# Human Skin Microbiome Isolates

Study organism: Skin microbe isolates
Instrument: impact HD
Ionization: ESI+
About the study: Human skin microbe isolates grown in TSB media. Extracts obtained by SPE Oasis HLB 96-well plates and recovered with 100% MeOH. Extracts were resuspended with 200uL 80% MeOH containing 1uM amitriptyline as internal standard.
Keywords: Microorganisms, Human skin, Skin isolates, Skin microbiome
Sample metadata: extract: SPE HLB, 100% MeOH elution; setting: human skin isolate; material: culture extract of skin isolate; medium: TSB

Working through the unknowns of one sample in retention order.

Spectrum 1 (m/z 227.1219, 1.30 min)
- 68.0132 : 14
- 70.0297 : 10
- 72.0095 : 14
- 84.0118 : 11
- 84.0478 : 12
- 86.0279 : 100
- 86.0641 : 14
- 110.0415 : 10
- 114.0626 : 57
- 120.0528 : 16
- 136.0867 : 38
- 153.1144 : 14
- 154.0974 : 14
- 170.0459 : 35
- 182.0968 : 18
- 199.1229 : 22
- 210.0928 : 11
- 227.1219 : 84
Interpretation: The ion at 114.0626 would be the monomer if this is a proton-bound dimer. Fragments with one fitting formula: 68.0132 C3H2NO+. No formula scored well. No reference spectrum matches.

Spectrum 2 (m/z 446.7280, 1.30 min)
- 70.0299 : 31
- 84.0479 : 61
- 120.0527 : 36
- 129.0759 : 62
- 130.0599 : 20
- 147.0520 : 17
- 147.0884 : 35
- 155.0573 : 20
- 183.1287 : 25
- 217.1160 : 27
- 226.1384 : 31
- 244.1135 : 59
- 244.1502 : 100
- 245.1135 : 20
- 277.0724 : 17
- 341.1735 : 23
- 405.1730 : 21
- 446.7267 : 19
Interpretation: No formula scored well. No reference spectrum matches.

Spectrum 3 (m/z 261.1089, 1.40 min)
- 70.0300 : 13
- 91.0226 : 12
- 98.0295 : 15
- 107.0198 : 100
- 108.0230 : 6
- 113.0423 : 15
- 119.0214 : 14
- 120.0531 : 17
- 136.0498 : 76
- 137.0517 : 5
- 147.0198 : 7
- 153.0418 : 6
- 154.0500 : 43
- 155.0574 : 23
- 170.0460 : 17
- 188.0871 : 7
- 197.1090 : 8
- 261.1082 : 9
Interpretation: Mass differences fit C3H9NO2 to 170.0460. Fragments with one fitting formula: 154.0500 C7H8NO3+. No formula scored well. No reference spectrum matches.

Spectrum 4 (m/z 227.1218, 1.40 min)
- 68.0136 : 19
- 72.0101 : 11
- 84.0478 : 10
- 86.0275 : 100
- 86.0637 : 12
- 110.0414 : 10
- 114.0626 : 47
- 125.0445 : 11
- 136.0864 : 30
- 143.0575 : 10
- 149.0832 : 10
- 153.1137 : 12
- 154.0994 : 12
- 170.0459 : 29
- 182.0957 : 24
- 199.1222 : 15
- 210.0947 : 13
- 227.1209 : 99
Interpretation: Mass differences fit NH3 to 210.0947. Fragments with one fitting formula: 153.1137 C7H13N4+, 68.0136 C3H2NO+. No formula scored well. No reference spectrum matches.

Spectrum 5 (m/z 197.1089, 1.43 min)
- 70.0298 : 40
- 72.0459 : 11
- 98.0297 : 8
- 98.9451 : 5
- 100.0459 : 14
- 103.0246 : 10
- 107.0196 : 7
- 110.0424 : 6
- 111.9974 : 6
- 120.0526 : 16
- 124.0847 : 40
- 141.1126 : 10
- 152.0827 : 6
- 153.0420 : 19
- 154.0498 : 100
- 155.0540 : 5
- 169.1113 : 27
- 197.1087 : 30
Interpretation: No formula scored well. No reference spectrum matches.

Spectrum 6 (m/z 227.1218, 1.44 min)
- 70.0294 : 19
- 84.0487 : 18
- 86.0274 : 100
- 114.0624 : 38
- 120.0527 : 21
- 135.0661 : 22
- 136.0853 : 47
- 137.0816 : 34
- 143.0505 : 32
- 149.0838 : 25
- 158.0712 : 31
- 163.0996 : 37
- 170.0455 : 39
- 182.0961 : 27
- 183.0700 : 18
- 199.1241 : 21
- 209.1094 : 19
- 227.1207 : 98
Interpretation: No formula scored well. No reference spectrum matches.

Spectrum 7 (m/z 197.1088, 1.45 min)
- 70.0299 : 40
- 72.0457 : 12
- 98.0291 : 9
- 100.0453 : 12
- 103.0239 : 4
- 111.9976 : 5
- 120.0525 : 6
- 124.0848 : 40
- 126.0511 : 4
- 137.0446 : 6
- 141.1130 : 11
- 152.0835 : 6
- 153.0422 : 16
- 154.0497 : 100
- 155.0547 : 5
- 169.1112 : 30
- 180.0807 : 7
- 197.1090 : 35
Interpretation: No formula scored well. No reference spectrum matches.

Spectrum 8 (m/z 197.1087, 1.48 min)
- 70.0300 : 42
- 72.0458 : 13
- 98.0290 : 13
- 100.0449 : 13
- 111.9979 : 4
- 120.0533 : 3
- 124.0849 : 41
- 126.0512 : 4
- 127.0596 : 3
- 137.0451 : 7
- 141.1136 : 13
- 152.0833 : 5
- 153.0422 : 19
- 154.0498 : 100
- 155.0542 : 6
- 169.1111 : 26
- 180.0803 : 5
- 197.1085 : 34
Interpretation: No formula scored well. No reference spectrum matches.

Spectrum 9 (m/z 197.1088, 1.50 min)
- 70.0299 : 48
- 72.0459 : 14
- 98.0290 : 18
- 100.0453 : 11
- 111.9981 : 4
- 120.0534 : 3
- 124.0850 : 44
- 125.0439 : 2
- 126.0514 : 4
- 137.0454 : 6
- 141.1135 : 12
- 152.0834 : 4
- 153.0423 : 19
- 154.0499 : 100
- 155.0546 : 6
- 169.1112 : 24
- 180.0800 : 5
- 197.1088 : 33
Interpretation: No formula scored well. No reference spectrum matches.

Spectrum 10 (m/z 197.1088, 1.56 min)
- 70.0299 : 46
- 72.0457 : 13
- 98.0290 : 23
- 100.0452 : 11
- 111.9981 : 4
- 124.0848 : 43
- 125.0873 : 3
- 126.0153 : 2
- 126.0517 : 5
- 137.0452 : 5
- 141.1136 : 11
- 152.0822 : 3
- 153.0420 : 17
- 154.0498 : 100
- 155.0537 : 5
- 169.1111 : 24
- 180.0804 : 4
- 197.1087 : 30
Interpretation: No formula scored well. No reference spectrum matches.

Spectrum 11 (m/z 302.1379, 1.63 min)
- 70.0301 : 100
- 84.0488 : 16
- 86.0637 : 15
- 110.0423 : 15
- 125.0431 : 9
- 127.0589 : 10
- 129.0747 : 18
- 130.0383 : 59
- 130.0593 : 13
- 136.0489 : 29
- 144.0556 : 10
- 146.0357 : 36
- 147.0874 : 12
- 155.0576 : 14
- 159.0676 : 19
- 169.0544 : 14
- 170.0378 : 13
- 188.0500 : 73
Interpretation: Fragments with one fitting formula: 144.0556 C8H6N3+. No formula scored well. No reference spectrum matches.

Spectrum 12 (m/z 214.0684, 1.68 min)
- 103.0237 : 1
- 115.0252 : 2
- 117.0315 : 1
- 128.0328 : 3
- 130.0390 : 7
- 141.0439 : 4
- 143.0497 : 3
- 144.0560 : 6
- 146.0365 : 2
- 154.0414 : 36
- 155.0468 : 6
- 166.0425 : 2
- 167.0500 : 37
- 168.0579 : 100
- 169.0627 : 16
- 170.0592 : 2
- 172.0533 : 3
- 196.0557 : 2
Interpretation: Probably not a sample metabolite as such: calcium adduct ion, CaC12H14O+.

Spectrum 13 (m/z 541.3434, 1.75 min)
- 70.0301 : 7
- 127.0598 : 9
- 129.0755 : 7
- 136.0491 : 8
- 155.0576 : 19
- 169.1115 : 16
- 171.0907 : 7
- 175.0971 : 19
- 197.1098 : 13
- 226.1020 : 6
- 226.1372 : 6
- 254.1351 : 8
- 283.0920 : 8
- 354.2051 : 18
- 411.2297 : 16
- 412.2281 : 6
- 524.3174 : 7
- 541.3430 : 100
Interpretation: No formula scored well. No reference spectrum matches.

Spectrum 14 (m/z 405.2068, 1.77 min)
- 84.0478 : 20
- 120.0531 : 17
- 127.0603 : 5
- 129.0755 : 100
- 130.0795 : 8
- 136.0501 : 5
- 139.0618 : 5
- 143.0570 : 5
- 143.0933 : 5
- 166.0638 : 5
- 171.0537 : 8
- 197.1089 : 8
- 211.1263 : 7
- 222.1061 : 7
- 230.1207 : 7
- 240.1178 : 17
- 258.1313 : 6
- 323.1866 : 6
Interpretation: Probably not a sample metabolite as such: magnesium adduct ion, MgC14H34N2O8Na+.

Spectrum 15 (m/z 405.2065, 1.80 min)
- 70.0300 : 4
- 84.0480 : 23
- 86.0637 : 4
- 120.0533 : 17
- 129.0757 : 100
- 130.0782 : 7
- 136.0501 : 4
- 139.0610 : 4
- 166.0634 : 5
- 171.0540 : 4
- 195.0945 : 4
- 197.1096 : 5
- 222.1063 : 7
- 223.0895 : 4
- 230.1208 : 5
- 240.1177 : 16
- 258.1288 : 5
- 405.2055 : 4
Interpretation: Probably not a sample metabolite as such: magnesium adduct ion, MgC14H34N2O8Na+.

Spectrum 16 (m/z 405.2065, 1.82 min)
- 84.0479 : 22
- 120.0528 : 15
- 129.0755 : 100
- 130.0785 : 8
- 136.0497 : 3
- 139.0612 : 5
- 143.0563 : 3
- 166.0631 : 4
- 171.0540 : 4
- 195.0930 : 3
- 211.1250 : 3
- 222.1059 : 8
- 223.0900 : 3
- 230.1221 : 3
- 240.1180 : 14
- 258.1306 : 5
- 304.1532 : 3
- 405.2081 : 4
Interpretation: Probably not a sample metabolite as such: magnesium adduct ion, MgC14H34N2O8Na+.

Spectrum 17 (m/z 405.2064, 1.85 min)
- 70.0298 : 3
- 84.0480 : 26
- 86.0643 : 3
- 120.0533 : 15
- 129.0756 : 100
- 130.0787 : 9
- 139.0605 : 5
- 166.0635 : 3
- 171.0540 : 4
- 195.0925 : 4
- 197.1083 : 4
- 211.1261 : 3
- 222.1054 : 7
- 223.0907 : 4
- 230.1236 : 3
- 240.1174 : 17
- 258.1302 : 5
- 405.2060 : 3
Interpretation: Probably not a sample metabolite as such: magnesium adduct ion, MgC14H34N2O8Na+.

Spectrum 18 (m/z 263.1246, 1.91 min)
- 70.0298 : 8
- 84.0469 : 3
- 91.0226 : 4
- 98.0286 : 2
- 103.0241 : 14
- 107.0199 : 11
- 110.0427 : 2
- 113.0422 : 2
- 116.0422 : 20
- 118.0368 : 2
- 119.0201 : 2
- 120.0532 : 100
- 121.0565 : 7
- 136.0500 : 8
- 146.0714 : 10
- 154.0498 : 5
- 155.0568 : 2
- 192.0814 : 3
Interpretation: Fragments with one fitting formula: 146.0714 C8H8N3+, 136.0500 C6H6N3O+. No formula scored well. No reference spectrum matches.

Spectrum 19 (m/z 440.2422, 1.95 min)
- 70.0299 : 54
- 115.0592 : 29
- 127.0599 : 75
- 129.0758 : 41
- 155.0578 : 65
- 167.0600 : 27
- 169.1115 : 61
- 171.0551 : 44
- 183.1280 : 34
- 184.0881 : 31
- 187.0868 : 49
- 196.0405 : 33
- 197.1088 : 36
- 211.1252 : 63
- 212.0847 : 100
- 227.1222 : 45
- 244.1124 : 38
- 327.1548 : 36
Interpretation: No formula scored well. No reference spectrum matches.

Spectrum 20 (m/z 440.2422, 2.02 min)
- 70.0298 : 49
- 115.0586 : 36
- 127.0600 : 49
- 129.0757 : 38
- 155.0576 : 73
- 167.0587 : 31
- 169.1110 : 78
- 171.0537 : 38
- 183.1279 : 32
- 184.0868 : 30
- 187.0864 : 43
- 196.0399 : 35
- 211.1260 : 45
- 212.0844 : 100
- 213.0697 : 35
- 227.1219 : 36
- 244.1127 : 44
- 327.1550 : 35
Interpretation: No formula scored well. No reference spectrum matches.

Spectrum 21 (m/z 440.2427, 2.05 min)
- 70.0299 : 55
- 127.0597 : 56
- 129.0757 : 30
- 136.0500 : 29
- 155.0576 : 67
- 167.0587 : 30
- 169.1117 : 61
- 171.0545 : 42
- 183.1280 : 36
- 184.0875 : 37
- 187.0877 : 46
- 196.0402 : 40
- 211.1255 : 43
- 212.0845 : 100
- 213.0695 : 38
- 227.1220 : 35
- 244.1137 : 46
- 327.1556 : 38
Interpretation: Fragments with one fitting formula: 136.0500 C6H6N3O+. No formula scored well. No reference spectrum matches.

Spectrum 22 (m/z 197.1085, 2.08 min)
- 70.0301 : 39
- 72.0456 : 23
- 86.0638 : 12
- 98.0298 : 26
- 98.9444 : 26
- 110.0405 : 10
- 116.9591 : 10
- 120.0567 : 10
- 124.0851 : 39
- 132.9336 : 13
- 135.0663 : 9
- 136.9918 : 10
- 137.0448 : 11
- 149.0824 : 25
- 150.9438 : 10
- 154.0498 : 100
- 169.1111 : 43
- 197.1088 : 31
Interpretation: No formula scored well. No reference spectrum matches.

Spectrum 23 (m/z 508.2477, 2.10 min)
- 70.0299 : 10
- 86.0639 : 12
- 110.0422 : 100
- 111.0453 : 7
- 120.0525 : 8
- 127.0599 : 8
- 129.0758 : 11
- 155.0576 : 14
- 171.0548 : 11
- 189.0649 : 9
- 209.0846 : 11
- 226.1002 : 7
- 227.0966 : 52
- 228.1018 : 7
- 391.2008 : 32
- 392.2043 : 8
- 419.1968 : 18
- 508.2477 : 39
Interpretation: No formula scored well. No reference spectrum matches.

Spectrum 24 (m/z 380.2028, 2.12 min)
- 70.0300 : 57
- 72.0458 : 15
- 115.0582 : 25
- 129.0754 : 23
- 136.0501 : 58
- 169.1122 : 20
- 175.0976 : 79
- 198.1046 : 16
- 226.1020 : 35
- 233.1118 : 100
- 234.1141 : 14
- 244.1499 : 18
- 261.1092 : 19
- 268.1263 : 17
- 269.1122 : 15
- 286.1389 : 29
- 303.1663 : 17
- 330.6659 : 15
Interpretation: Fragments with one fitting formula: 136.0501 C6H6N3O+. No formula scored well. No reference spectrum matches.

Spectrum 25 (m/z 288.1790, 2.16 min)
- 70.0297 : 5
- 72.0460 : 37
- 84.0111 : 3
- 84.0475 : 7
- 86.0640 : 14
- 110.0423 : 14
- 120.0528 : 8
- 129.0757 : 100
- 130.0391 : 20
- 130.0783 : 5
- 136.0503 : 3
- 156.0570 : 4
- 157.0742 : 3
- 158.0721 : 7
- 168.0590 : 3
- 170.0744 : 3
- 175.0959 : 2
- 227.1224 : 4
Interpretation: Probably not a sample metabolite as such: magnesium adduct ion, MgC13H28O5+.
